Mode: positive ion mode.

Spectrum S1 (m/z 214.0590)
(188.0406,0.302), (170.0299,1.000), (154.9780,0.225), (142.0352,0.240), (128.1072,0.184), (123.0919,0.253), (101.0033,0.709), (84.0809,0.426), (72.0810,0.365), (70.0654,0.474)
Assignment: Tentative composition C6H13KN3O3+. This scan alone may not settle the call. Eluted at 16 s.

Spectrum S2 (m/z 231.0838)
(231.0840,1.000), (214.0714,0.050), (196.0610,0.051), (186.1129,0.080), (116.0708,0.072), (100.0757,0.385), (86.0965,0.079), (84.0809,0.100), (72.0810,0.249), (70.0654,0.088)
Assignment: Fragments with one fitting formula: 100.0757 C5H10NO+, 84.0809 C5H10N+, 72.0810 C4H10N+, 70.0654 C4H8N+. Formula: undetermined. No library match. Eluted at 17 s.

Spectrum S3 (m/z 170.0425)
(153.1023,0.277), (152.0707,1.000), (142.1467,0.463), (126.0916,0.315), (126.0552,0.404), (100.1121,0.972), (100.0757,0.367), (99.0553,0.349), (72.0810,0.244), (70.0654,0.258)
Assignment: Tentative composition C5H9NNaO4+. Some main peaks are unassigned, so the spectrum may be mixed. Eluted at 18 s.

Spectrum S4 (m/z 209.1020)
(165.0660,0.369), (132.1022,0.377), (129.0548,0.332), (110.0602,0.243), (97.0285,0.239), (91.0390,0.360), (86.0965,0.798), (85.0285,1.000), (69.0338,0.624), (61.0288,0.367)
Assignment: Fragments with one fitting formula: 132.1022 C6H14NO2+, 110.0602 C6H8NO+, 91.0390 C3H7O3+, 86.0965 C5H12N+, 61.0288 C2H5O2+. Formula: undetermined. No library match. Eluted at 20 s.

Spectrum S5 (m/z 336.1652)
(336.1654,0.192) "C14H26NO8+ (precursor)", (319.1293,0.187), (129.0548,0.365) "C6H9O3+", (127.0393,0.457) "C6H7O3+", (112.0506,1.000), (111.0441,0.269) "C6H7O2+", (84.0808,0.249), (81.0337,0.318) "C5H5O+", (72.0810,0.172), (69.0338,0.385) "C4H5O+"
Assignment: Tentative composition C14H26NO8+. Eluted at 25 s.

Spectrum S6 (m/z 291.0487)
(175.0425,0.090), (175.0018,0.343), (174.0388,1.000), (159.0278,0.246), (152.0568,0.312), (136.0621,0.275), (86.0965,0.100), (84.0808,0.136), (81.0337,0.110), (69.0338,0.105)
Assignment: Fragments with one fitting formula: 136.0621 C5H6N5+, 86.0965 C5H12N+, 84.0808 C5H10N+, 81.0337 C5H5O+, 69.0338 C4H5O+. Formula: undetermined. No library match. Eluted at 25 s.

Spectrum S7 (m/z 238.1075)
(238.1073,1.000) "C12H16NO4+ (precursor)", (220.0970,0.105) "C12H14NO3+", (211.1448,0.094), (182.0814,0.090) "C9H12NO3+", (175.1232,0.152), (136.0760,0.167) "C8H10NO+", (130.0865,0.091) "C6H12NO2+", (120.0809,0.090) "C8H10N+", (84.0809,0.209) "C5H10N+", (70.0654,0.096) "C4H8N+"
Assignment: [M+H]+ of C12H15NO4; best candidate, uncertain: 3-(4-hydroxyphenyl)-2-(propanoylamino)propanoic acid, CCC(=O)NC(Cc1ccc(O)cc1)C(=O)O. Class: Carboxylic acids and derivatives. Eluted at 28 s.
Ranked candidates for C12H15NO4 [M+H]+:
- 3-(4-hydroxyphenyl)-2-(propanoylamino)propanoic acid, CCC(=O)NC(Cc1ccc(O)cc1)C(=O)O 0.52
- other 0.48

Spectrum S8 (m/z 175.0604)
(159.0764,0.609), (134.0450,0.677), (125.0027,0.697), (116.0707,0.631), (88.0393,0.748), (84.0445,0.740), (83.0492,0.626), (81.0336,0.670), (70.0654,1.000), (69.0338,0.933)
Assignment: Fragments with one fitting formula: 84.0445 C4H6NO+, 83.0492 C5H7O+, 81.0336 C5H5O+, 70.0654 C4H8N+, 69.0338 C4H5O+. Formula: undetermined. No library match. Eluted at 28 s.

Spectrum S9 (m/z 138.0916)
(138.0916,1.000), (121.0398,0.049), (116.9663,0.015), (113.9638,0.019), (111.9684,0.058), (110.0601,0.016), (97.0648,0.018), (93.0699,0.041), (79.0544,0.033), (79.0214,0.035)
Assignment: Tentative composition C8H12NO+. This scan alone may not settle the call. Eluted at 29 s.

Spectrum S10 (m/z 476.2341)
(235.0797,0.079), (234.0713,0.082), (185.0812,0.114) "C9H13O4+", (161.0809,0.238) "C7H13O4+", (143.0704,1.000) "C7H11O3+", (129.1024,0.133), (101.0597,0.300) "C5H9O2+", (97.0283,0.071) "C5H5O2+", (85.0285,0.228) "C4H5O2+", (84.0809,0.130)
Assignment: Ion C18H38NO13+, likely [M+NH4]+ of C18H34O13; structure open. Eluted at 29 s.

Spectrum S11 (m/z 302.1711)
(302.1710,0.245) "C13H24N3O5+ (precursor)", (215.1390,0.646) "C10H19N2O3+", (185.0923,0.400) "C8H13N2O3+", (157.1335,0.103) "C8H17N2O+", (157.0971,0.616) "C7H13N2O2+", (143.1181,0.109) "C7H15N2O+", (86.0965,0.228) "C5H12N+", (72.0810,0.188) "C4H10N+", (70.0654,1.000) "C4H8N+", (60.0448,0.098) "C2H6NO+"
Assignment: [M+H]+ of C13H23N3O5; probably Ser-Pro-Val, CC(C)C(NC(=O)C1CCCN1C(=O)C(N)CO)C(=O)O or a near isomer. Class: Carboxylic acids and derivatives. Eluted at 30 s.
Ranked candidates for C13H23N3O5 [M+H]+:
- Ser-Pro-Val, CC(C)C(NC(=O)C1CCCN1C(=O)C(N)CO)C(=O)O 0.71
- other 0.29

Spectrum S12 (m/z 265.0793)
(265.0794,0.437) "C10H14N2NaO5+ (precursor)", (238.0160,0.041), (176.0159,0.081), (150.0775,1.000), (149.0323,0.325) "C5H6N2NaO2+", (144.0480,0.035), (122.0714,0.122), (120.0809,0.117) "C8H10N+", (117.0547,0.066) "C5H9O3+", (84.0809,0.039)
Assignment: [M+Na]+ of C10H14N2O5; best candidate, uncertain: Thymidine, Cc1cn(C2CC(O)C(CO)O2)c(=O)[nH]c1=O. Class: Pyrimidine nucleosides. Eluted at 31 s.
Ranked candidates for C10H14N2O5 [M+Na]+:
- Thymidine, Cc1cn(C2CC(O)C(CO)O2)c(=O)[nH]c1=O 0.57
- CC=C1C(=O)NC(=O)N1C1CC(O)C(CO)O1 0.05
- other 0.38

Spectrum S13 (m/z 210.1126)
(210.1127,1.000) "C11H16NO3+ (precursor)", (195.1230,0.165), (193.1340,0.728), (193.0975,0.214), (164.1071,0.696) "C10H14NO+", (126.0553,0.179) "C6H8NO2+", (110.0601,0.219) "C6H8NO+", (89.0598,0.173), (87.0442,0.159) "C4H7O2+", (70.0654,0.209) "C4H8N+"
Assignment: Ion C11H16NO3+, likely [M+H]+ of C11H15NO3; structure open. Eluted at 32 s.

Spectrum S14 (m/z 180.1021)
(180.1020,0.246) "C10H14NO2+ (precursor)", (139.9637,0.078), (136.0760,0.131) "C8H10NO+", (135.0999,0.097), (134.0967,1.000) "C9H12N+", (129.9792,0.085), (129.1026,0.052), (111.9684,0.314), (84.0809,0.053) "C5H10N+", (72.0810,0.056) "C4H10N+"
Assignment: [M+H]+ of C10H13NO2; best candidate, uncertain: N-Methylphenylalanine, CNC(Cc1ccccc1)C(=O)O. Class: Carboxylic acids and derivatives. Eluted at 33 s.
Ranked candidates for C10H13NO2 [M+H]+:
- N-Methylphenylalanine, CNC(Cc1ccccc1)C(=O)O 0.62
- other 0.38

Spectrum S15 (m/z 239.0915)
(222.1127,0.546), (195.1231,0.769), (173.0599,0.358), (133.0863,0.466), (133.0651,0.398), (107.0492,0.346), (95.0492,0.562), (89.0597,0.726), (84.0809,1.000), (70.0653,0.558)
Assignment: Neutral losses: C5H8O4 to 107.0492. Fragments with one fitting formula: 133.0863 C6H13O3+, 107.0492 C7H7O+, 95.0492 C6H7O+, 89.0597 C4H9O2+, 84.0809 C5H10N+, 70.0653 C4H8N+. Formula: undetermined. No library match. Eluted at 33 s.

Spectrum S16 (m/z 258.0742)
(242.1496,0.353), (197.1289,0.273), (143.1181,0.465), (129.0548,0.195) "C6H9O3+", (96.0443,0.459) "C5H6NO+", (86.0965,1.000), (84.0808,0.629) "C5H10N+", (84.0445,0.408) "C4H6NO+", (72.0810,0.233) "C4H10N+", (70.0654,0.521) "C4H8N+"
Assignment: Tentative composition C12H13NNaO4+. Another ion of the same compound would help confirm this. Eluted at 36 s.

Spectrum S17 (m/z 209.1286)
(209.1287,1.000) "C11H17N2O2+ (precursor)", (191.1181,0.312) "C11H15N2O+", (149.1075,0.154) "C9H13N2+", (148.1123,0.160) "C10H14N+", (135.0555,0.047) "C7H7N2O+", (103.0389,0.065), (87.0441,0.085) "C4H7O2+", (84.0809,0.074) "C5H10N+", (75.0443,0.061) "C3H7O2+", (70.0654,0.065) "C4H8N+"
Assignment: Tentative composition C11H17N2O2+. This scan alone may not settle the call. Eluted at 38 s.

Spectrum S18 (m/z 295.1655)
(295.1653,1.000) "C15H23N2O4+ (precursor)", (252.0998,0.057), (130.0865,0.358) "C6H12NO2+", (96.0443,0.102) "C5H6NO+", (90.9767,0.061), (88.0757,0.073) "C4H10NO+", (86.0965,0.171) "C5H12N+", (84.0809,0.394) "C5H10N+", (72.0811,0.071) "C4H10N+", (70.0655,0.072) "C4H8N+"
Assignment: Ion C15H23N2O4+, likely [M+H]+ of C15H22N2O4; structure open. Class: Carboxylic acids and derivatives. Eluted at 41 s.
Ranked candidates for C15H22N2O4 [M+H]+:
- NCCCCC(NC(Cc1ccccc1)C(=O)O)C(=O)O 0.50
- CC(O)C(C)C(N)C(=O)NC(Cc1ccccc1)C(=O)O 0.06
- other 0.44

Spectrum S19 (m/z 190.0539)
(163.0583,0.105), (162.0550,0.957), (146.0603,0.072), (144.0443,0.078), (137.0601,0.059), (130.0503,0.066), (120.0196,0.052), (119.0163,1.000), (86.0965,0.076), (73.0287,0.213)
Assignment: Fragments with one fitting formula: 130.0503 C5H8NO3+, 86.0965 C5H12N+, 73.0287 C3H5O2+. Formula: undetermined. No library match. Eluted at 43 s.

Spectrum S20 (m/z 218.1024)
(172.1333,0.129), (148.0607,0.559) "C5H10NO4+", (130.0502,1.000) "C5H8NO3+", (127.0391,0.105) "C6H7O3+", (102.0550,0.291) "C4H8NO2+", (90.0550,0.156) "C3H8NO2+", (86.0965,0.100) "C5H12N+", (84.0445,0.361) "C4H6NO+", (71.0494,0.116) "C4H7O+", (60.0449,0.095) "C2H6NO+"
Assignment: [M+H]+ of C9H15NO5; best candidate, uncertain: 2-(butanoylamino)pentanedioic acid, CCCC(=O)NC(CCC(=O)O)C(=O)O. Class: Carboxylic acids and derivatives. Eluted at 44 s.
Ranked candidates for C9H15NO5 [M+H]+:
- 2-(butanoylamino)pentanedioic acid, CCCC(=O)NC(CCC(=O)O)C(=O)O 0.66
- other 0.34

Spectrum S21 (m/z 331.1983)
(313.1869,0.098) "C14H25N4O4+", (215.1395,0.111) "C10H19N2O3+", (214.1190,0.097) "C9H16N3O3+", (213.1604,0.134) "C11H21N2O2+", (186.1240,0.383) "C8H16N3O2+", (185.1651,0.279) "C10H21N2O+", (154.0979,0.121) "C7H12N3O+", (132.1025,0.139) "C6H14NO2+", (86.0965,1.000) "C5H12N+", (72.0810,0.486) "C4H10N+"
Assignment: [M+H]+ of C14H26N4O5; a weak lead is Asn-Val-Val, CC(C)C(NC(=O)C(NC(=O)C(N)CC(N)=O)C(C)C)C(=O)O or something close to it. Class: Polypeptides. Eluted at 44 s.
Ranked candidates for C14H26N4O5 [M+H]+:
- Asn-Val-Val, CC(C)C(NC(=O)C(NC(=O)C(N)CC(N)=O)C(C)C)C(=O)O 0.37
- other 0.63

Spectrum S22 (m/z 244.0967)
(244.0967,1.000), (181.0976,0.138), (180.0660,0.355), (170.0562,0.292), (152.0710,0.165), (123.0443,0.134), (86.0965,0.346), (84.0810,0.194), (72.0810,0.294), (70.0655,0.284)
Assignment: The ion is C14H14NO3+. This scan alone may not settle the call. Eluted at 46 s.

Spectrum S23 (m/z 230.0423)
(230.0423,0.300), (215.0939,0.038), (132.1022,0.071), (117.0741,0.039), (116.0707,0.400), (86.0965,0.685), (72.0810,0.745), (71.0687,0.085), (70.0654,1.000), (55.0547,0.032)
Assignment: Tentative composition C10H9NNaO4+. Another ion of the same compound would help confirm this. Eluted at 46 s.

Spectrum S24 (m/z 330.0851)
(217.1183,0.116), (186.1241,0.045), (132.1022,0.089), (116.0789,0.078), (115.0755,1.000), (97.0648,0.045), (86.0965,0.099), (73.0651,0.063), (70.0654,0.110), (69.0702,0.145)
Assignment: Fragments with one fitting formula: 132.1022 C6H14NO2+, 115.0755 C6H11O2+, 86.0965 C5H12N+, 73.0651 C4H9O+, 70.0654 C4H8N+, 69.0702 C5H9+. Candidate ion formulas, none certain: C13H17ClN3O5+ (89% of fragment height). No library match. Eluted at 52 s.

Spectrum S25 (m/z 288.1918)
(208.8836,0.065), (171.1128,0.331) "C8H15N2O2+", (159.0766,0.069) "C6H11N2O3+", (144.1215,0.075), (143.1181,1.000) "C7H15N2O+", (131.0817,0.101) "C5H11N2O2+", (90.9767,0.105), (86.0964,0.064) "C5H12N+", (84.0809,0.072) "C5H10N+", (72.0810,0.596) "C4H10N+"
Assignment: [M+H]+ of C13H25N3O4; a weak lead is Ala-Val-Val, CC(N)C(=O)NC(C(=O)NC(C(=O)O)C(C)C)C(C)C or something close to it. Eluted at 53 s.
Ranked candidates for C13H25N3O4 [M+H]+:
- Ala-Val-Val, CC(N)C(=O)NC(C(=O)NC(C(=O)O)C(C)C)C(C)C 0.61
- other 0.39

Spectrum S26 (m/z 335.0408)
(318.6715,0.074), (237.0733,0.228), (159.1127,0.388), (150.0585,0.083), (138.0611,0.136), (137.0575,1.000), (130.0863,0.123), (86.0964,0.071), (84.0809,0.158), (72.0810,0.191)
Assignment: Fragments with one fitting formula: 130.0863 C6H12NO2+, 86.0964 C5H12N+, 84.0809 C5H10N+, 72.0810 C4H10N+. Formula: undetermined. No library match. Eluted at 53 s.

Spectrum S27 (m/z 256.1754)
(239.1490,0.475) "C10H23O6+", (192.1027,0.069), (177.1123,0.077) "C8H17O4+", (160.0758,0.108), (151.0965,0.077) "C6H15O4+", (134.0967,0.100), (133.0862,0.667) "C6H13O3+", (89.0597,1.000) "C4H9O2+", (84.0810,0.132), (70.0654,0.066)
Assignment: [M+NH4]+ of C10H22O6; best candidate, uncertain: pentaethylene glycol, OCCOCCOCCOCCOCCO. Eluted at 57 s.
Ranked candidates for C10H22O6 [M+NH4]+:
- pentaethylene glycol, OCCOCCOCCOCCOCCO 0.54
- other 0.46

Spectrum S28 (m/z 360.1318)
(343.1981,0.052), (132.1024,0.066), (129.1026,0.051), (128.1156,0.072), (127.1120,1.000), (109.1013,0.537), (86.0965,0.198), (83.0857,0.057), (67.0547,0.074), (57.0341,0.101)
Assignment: Fragments with one fitting formula: 132.1024 C6H14NO2+, 129.1026 C6H13N2O+, 127.1120 C8H15O+, 109.1013 C8H13+, 86.0965 C5H12N+, 83.0857 C6H11+, 67.0547 C5H7+. Candidate ion formulas, none certain: C12H26NO9S+ (68% of fragment height). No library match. Eluted at 57 s.

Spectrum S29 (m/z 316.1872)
(316.1870,0.091) "C14H26N3O5+ (precursor)", (249.0608,0.146), (229.1547,0.625) "C11H21N2O3+", (185.0924,0.330) "C8H13N2O3+", (159.0766,0.086) "C6H11N2O3+", (157.0972,0.770) "C7H13N2O2+", (132.1022,0.133) "C6H14NO2+", (86.0965,0.376) "C5H12N+", (84.0809,0.100) "C5H10N+", (70.0654,1.000) "C4H8N+"
Assignment: [M+H]+ of C14H25N3O5; a weak lead is Ser-Pro-Ile, CCC(C)C(NC(=O)C1CCCN1C(=O)C(N)CO)C(=O)O or something close to it. Eluted at 58 s.
Ranked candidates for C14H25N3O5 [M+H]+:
- Ser-Pro-Ile, CCC(C)C(NC(=O)C1CCCN1C(=O)C(N)CO)C(=O)O 0.55
- Ser-Pro-Leu, CC(C)CC(NC(=O)C1CCCN1C(=O)C(N)CO)C(=O)O 0.10
- other 0.35

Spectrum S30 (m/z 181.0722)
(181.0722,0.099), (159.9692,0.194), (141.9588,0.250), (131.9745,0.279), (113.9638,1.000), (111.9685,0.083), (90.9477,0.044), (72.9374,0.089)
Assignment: The ion is C7H9N4O2+. Some main peaks are unassigned, so the spectrum may be mixed. Eluted at 68 s.

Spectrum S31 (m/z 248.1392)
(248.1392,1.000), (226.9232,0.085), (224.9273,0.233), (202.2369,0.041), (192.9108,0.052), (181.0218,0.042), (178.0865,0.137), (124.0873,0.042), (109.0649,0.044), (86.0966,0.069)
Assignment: Fragments with one fitting formula: 124.0873 C6H10N3+, 109.0649 C7H9O+, 86.0966 C5H12N+. Formula: undetermined. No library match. Eluted at 72 s.

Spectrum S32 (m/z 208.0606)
(190.0502,0.104) "C10H8NO3+", (184.9695,0.158), (181.0975,0.069), (163.0579,0.159), (162.0914,0.072), (162.0550,1.000) "C9H8NO2+", (148.0393,0.157) "C8H6NO2+", (96.0444,0.185) "C5H6NO+", (84.9599,0.078), (70.0655,0.048)
Assignment: Tentative composition C10H10NO4+. Another ion of the same compound would help confirm this. Eluted at 77 s.

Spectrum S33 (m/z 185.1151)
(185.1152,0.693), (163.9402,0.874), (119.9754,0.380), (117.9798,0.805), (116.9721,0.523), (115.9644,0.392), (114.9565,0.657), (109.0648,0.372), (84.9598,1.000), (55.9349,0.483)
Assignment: Likely inorganic or metal-containing ion. Eluted at 81 s.

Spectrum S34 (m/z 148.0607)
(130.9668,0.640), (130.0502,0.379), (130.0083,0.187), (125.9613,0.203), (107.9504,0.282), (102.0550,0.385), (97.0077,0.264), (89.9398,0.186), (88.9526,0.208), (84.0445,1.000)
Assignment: [M+H]+ of C5H9NO4: glutamic acid, NC(CCC(=O)O)C(=O)O. Eluted at 84 s.

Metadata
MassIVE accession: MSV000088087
